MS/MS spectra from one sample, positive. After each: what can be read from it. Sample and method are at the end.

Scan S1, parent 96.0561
mz:54.0345 int:82 C3H4N+ (loss of CH2N2)
mz:55.0297 int:38 C2H3N2+ (loss of C2H3N)
mz:55.0380 int:17
mz:55.0423 int:26
mz:68.0501 int:24
mz:69.0452 int:26 C3H5N2+ (loss of HCN)
mz:69.0534 int:6
mz:79.0548 int:7
mz:81.0452 int:100
mz:81.0578 int:24
mz:96.0559 int:92 precursor
Assignment: Ion formula probably C4H6N3+. Confidence 0.70. Retention 10.2 min.
Structure candidates for C4H5N3 [M+H]+, most likely first: 14% 2-aminopyrimidine, Nc1ncccn1; 86% other

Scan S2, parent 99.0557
mz:56.0502 int:40 C3H6N+ (loss of HNCO)
mz:57.0455 int:10 C2H5N2+ (loss of C2H2O)
mz:58.0294 int:13 C2H4NO+ (loss of C2H3N)
mz:58.0658 int:24
mz:71.0609 int:3 C3H7N2+ (loss of CO)
mz:72.0450 int:33 C3H6NO+ (loss of HCN)
mz:81.0452 int:4 C4H5N2+ (loss of H2O)
mz:82.0656 int:69
mz:99.0556 int:100 precursor
Assignment: Likely formula C4H6N2O ([M+H]+, ion C4H7N2O+). Confidence 0.87. Retention 10.2 min.

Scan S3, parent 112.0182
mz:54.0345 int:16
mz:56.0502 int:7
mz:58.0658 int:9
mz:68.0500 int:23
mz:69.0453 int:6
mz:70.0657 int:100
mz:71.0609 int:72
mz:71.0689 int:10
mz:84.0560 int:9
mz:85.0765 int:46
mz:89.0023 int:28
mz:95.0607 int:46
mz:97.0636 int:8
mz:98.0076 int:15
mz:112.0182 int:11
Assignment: No confident match or formula. Retention 10.1 min.

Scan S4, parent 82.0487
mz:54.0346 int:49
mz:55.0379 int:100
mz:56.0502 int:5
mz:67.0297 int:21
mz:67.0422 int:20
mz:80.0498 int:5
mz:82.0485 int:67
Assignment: Mass differences fit HCN to 55.0379. Retention 10.2 min.

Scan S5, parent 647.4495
mz:57.0706 int:14 C4H9+
mz:71.0863 int:2 C5H11+
mz:91.0544 int:3 C7H7+
mz:137.0600 int:3 C8H9O2+
mz:147.1168 int:8 C11H15+
mz:165.0547 int:3 C9H9O3+
mz:191.1018 int:2
mz:193.0495 int:8 C10H9O4+
mz:211.0589 int:14 C8H12NaO5+
mz:235.0506 int:3
mz:273.8181 int:2
mz:291.1137 int:3
mz:312.2318 int:2
mz:363.1775 int:7 C18H28NaO6+
mz:423.1956 int:3
mz:475.3017 int:8 C26H44NaO6+
mz:587.4284 int:10 C34H60NaO6+ (loss of C2H4O2)
mz:594.6244 int:2
mz:647.4483 int:100 precursor
Assignment: Ion formula probably C36H64NaO8+. Another ion of the same compound would help confirm this. Confidence 0.61. Retention 10.2 min.

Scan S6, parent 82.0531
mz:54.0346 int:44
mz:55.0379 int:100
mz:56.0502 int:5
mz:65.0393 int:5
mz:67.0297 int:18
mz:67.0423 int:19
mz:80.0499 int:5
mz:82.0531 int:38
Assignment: Fragments with one fitting formula: 67.0297 C3H3N2+, 54.0346 C3H4N+. Retention 10.2 min.

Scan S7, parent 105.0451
mz:55.0186 int:22
mz:64.0189 int:100 C4H2N+ (loss of C2H3N)
mz:105.0450 int:63 precursor
Assignment: Ion formula probably C6H5N2+. A better scan would help confirm this. Confidence 0.89. Retention 10.3 min.

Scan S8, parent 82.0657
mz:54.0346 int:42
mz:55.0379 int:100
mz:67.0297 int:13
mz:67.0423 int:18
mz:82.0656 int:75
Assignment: Likely formula C5H7N ([M+H]+, ion C5H8N+). Retention 10.2 min.

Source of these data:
Acquired on: Q Exactive Plus
This injection: state: OK; setting: city: Norman; material: backyard soil; extract: methanol/dichloromethane/ethyl acetate/acetonitrile 1:1:1:1; method: C18 reverse phase, positive mode, Q Exactive Plus
Data set: Universtiy of Oklahoma USA soils 2019
Repository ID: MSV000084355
